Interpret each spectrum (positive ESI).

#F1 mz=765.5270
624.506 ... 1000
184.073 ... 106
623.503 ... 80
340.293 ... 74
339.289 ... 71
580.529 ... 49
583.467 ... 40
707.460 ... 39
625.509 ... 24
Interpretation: Tentative composition C43H75NO8P+. What was isolated is the M+1 isotope of that ion. tR 7.0 min. Energy setting: 23.

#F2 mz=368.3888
368.389 ... 1000 precursor
127.112 ... 23 C8H15O+
57.070 ... 13 C4H9+
81.070 ... 7 C6H9+
Interpretation: Tentative composition C24H50NO+. Estimated probability 0.78. tR 7.0 min. Energy setting: 23.

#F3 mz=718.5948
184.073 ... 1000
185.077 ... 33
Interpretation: Lipid SM 35:1;O2 (C40H81N2O6P, [M+H]+); chains and positions are not fixed. What was isolated is the M+1 isotope of that ion. Estimated probability 0.92. The spectrum may be mixed. tR 7.0 min. Energy setting: 23.

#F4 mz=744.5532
184.073 ... 1000 C5H15NO4P+
744.554 ... 214 precursor
Interpretation: Likely formula C41H78NO8P ([M+H]+, ion C41H79NO8P+). Class: Glycerophospholipids. A better scan would help confirm this. Estimated probability 0.78. tR 7.0 min. Energy setting: 23.

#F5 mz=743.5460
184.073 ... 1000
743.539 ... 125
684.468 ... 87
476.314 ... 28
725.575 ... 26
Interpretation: Reads as multiply charged ion. Another ion of the same compound would help confirm this. Estimated probability 0.90. tR 7.0 min. Energy setting: 23.

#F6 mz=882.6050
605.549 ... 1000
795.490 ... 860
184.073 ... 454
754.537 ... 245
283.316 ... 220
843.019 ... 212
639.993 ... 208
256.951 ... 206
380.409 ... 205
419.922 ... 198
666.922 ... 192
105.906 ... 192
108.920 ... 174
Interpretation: Ion formula C45H89NO13P+; adduct and structure open. Another ion of the same compound would help confirm this. tR 7.0 min. Energy setting: 23.

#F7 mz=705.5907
184.073 ... 1000 C5H15NO4P+
185.077 ... 38
Interpretation: Ion formula C39H82N2O6P+; adduct and structure open. Class: Sphingolipids. Estimated probability 1.00. tR 7.0 min. Energy setting: 23.

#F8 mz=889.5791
629.550 ... 1000 C41H73O4+
341.305 ... 368 C21H41O3+
283.019 ... 96
889.567 ... 84
271.242 ... 35
284.022 ... 30
630.553 ... 24
205.195 ... 21
Interpretation: A weak lead: PI 38:3, C47H85O13P, [M+H]+. Estimated probability 0.64. tR 7.0 min. Energy setting: 23.

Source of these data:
Organism or sample type: Homo sapiens
MS platform: Thermo Orbitrap Exploris 240
This injection: material: cultured fibroblast cells; strain: HFF-hTERT fibroblasts; treatment: HCMV infection (TB40/E-GFP); time: 72 hours post infection; sample source: Primary human fibroblast cells (HFF)
Study: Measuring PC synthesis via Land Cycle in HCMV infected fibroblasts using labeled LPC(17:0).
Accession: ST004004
